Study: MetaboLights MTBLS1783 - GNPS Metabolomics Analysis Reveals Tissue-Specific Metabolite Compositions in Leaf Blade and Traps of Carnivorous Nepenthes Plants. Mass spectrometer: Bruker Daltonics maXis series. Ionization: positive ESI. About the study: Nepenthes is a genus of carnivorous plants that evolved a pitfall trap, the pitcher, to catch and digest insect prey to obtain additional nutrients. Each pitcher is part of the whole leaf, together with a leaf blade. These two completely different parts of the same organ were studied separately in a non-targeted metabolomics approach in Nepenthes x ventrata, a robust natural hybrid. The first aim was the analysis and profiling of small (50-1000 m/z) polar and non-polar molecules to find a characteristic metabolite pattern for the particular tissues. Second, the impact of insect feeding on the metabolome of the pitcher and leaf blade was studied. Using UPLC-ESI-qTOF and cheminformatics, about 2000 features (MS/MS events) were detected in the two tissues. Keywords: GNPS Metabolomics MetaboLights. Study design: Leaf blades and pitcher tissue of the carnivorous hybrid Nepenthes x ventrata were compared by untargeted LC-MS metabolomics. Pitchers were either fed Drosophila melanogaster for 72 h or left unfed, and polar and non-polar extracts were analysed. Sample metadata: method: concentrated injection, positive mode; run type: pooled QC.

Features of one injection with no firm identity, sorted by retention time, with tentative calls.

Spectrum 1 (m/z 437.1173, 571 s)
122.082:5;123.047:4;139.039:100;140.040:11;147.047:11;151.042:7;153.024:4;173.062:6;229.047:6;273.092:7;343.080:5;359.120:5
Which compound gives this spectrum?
Best ion formula, uncertain: C22H22NaO8+. A better scan would help confirm this.
Peak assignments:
139.039 = C7H7O3+
229.047 = C11H10NaO4+
273.092 = C19H13O2+
343.080 = C18H15O7+ loss of C4H7NaO

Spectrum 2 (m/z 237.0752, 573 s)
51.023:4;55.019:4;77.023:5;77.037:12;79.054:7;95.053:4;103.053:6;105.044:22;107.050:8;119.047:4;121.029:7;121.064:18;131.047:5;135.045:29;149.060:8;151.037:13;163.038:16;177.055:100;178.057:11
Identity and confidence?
Likely formula C12H12O5 ([M+H]+, ion C12H13O5+). A better scan would help confirm this.
Peak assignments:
51.023 = C4H3+
77.023 = C2H5O3+
79.054 = C6H7+
107.050 = C7H7O+
121.064 = C8H9O+
135.045 = C8H7O2+
149.060 = C9H9O2+ loss of C3H4O3
163.038 = C9H7O3+ loss of C3H6O2
177.055 = C10H9O3+ loss of C2H4O2

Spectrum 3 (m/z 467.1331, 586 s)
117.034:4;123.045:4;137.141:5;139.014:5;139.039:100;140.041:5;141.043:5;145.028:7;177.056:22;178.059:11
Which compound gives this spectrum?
Best ion formula, uncertain: C25H23O9+. A better scan would help confirm this.
Peak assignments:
117.034 = C8H5O+
139.039 = C7H7O3+
145.028 = C9H5O2+

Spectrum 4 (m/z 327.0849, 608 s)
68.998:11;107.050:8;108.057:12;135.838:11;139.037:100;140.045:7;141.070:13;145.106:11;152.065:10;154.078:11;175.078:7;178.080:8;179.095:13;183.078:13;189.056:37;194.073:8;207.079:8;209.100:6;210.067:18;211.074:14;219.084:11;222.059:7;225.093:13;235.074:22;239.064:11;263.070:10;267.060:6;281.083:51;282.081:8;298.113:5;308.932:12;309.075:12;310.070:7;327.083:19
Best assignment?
Ion formula C18H15O6+; adduct and structure open.

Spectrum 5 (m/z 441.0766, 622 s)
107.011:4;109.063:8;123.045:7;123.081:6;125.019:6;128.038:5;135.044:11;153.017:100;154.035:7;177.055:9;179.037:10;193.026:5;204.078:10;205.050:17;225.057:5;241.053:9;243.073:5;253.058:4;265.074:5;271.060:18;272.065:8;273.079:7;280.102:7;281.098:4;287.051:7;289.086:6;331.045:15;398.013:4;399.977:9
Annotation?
Best ion formula, uncertain: C20H18NaO10+. A better scan would help confirm this.
Peak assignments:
123.081 = C8H11O+
135.044 = C8H7O2+
153.017 = C7H5O4+
177.055 = C10H9O3+
193.026 = C11H6NaO2+
205.050 = C11H9O4+
271.060 = C15H11O5+
287.051 = C13H12NaO6+
289.086 = C19H13O3+
331.045 = C16H11O8+

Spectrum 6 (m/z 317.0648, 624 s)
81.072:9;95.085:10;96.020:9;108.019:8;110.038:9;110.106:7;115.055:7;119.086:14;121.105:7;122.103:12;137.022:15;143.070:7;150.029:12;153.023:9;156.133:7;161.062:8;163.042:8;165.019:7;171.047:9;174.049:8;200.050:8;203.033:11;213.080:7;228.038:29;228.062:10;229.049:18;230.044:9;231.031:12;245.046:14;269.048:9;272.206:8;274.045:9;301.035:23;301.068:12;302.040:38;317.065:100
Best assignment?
Ion formula C16H13O7+; adduct and structure open.

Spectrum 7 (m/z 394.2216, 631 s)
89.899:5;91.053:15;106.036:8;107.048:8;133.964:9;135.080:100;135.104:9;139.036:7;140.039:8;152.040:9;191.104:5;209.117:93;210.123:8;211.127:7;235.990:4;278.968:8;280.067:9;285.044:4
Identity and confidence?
[M+NH4]+ of C21H28O6, probably Bisphenol A bis(2,3-dihydroxypropyl) ether, CC(C)(c1ccc(OCC(O)CO)cc1)c1ccc(OCC(O)CO)cc1. A better scan would help confirm this.
Peak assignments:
107.048 = C7H7O+
135.080 = C9H11O+
209.117 = C12H17O3+ (piece *C(C)(C)c1ccc(OCC(O)CO)cc1)
Possible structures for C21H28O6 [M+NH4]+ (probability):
Bisphenol A bis(2,3-dihydroxypropyl) ether, CC(C)(c1ccc(OCC(O)CO)cc1)c1ccc(OCC(O)CO)cc1: 0.78
other: 0.22

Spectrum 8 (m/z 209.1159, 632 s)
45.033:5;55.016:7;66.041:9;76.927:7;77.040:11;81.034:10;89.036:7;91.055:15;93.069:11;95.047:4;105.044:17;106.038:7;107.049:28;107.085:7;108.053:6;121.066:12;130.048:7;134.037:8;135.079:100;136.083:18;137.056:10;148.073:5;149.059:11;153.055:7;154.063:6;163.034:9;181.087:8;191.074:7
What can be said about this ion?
Best ion formula, uncertain: C12H17O3+.
Peak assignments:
45.033 = C2H5O+
81.034 = C5H5O+
107.049 = C7H7O+
107.085 = C8H11+
135.079 = C9H11O+ loss of C3H6O2
149.059 = C9H9O2+ loss of C3H8O
153.055 = C8H9O3+ loss of C4H8
181.087 = C10H13O3+ loss of C2H4

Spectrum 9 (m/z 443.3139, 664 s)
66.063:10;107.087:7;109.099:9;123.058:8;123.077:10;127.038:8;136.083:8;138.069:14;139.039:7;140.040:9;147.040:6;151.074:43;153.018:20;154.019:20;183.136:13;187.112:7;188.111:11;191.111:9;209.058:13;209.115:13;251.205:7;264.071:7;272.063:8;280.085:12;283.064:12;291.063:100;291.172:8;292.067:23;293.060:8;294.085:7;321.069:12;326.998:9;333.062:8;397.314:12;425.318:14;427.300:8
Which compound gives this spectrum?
Best ion formula, uncertain: C28H43O4+. A better scan would help confirm this. Much of the strong signal is not assigned to this ion.

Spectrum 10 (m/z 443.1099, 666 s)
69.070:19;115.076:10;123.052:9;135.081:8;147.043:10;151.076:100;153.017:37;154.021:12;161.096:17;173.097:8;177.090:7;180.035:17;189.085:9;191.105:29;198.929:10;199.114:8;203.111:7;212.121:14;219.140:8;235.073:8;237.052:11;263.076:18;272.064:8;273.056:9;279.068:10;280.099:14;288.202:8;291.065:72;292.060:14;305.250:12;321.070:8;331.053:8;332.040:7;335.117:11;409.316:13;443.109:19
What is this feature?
By mass alone: 135.081 C9H11O+, 115.076 C6H11O2+, 69.070 C5H9+.

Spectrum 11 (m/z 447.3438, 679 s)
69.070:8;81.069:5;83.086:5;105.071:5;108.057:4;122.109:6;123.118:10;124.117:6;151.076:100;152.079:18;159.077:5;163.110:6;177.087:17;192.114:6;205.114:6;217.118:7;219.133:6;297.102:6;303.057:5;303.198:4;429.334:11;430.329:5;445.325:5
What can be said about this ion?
Likely formula C28H46O4 ([M+H]+, ion C28H47O4+). A better scan would help confirm this.
Peak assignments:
69.070 = C5H9+
83.086 = C6H11+
105.071 = C8H9+
151.076 = C9H11O2+
429.334 = C28H45O3+ loss of H2O
Possible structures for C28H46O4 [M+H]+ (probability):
13'-Carboxy-gamma-tocopherol, Cc1c(O)cc2c(c1C)OC(C)(CCCC(C)CCCC(C)CCCC(C)C(=O)O)CC2: 0.13
other: 0.87

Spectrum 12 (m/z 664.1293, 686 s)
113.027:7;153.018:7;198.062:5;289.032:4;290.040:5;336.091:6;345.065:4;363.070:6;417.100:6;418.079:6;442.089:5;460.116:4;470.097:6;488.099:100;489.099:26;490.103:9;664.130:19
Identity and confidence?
Best ion formula, uncertain: C32H26NO15+.
Peak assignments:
153.018 = C7H5O4+
198.062 = C5H12NO7+
363.070 = C17H15O9+
460.116 = C29H18NO5+
488.099 = C26H18NO9+
664.130 = C32H26NO15+ (precursor)

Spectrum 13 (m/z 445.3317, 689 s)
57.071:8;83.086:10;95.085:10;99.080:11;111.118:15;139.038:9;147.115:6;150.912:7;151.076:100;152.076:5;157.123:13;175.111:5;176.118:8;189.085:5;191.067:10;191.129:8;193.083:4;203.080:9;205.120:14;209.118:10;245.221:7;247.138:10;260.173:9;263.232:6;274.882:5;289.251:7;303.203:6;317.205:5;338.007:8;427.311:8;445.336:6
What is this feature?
Best ion formula, uncertain: C28H45O4+. A better scan would help confirm this.
Peak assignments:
57.071 = C4H9+
83.086 = C6H11+
95.085 = C7H11+
99.080 = C6H11O+
151.076 = C9H11O2+
175.111 = C12H15O+
209.118 = C12H17O3+
445.336 = C28H45O4+ (precursor)

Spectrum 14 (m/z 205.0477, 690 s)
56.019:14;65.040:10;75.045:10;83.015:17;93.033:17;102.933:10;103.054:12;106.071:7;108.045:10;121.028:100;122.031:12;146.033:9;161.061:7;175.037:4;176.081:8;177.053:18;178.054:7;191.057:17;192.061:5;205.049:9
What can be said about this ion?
Likely formula C11H8O4 ([M+H]+, ion C11H9O4+). A better scan would help confirm this.
Peak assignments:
93.033 = C6H5O+
103.054 = C8H7+
121.028 = C7H5O2+ loss of C4H4O2
205.049 = C11H9O4+ (precursor)
Possible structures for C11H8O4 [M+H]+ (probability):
Droserone, CC1=C(O)C(=O)c2c(O)cccc2C1=O: 0.14
3,6-dihydroxy-2-methylnaphthalene-1,4-dione, CC1=C(O)C(=O)c2cc(O)ccc2C1=O: 0.06
other: 0.80

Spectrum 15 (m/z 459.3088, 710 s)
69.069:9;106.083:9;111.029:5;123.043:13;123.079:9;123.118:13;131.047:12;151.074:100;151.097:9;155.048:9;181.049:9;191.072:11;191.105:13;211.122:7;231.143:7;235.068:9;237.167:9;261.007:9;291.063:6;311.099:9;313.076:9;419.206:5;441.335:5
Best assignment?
Best ion formula, uncertain: C28H43O5+.
Peak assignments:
69.069 = C5H9+
111.029 = C2H7O5+
123.118 = C9H15+
151.074 = C9H11O2+
151.097 = C6H15O4+
181.049 = C9H9O4+
Possible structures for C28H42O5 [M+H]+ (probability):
COc1c(C)cc(O)cc1CC=C(C)CC(=O)C=C(C)CCCC(C)C(=O)CCC(C)(C)O: 0.24
other: 0.76

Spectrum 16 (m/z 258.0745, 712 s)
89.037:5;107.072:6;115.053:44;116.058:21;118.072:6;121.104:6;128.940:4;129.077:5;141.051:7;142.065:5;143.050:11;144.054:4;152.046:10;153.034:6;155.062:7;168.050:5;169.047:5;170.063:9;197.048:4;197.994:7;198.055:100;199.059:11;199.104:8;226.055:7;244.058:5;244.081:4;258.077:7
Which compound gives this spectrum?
Likely formula C14H11NO4 ([M+H]+, ion C14H12NO4+). A better scan would help confirm this.
Peak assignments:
115.053 = C9H7+
142.065 = C10H8N+
143.050 = C10H7O+
152.046 = C8H8O3+•
198.055 = C12H8NO2+ loss of C2H4O2
258.077 = C14H12NO4+ (precursor)
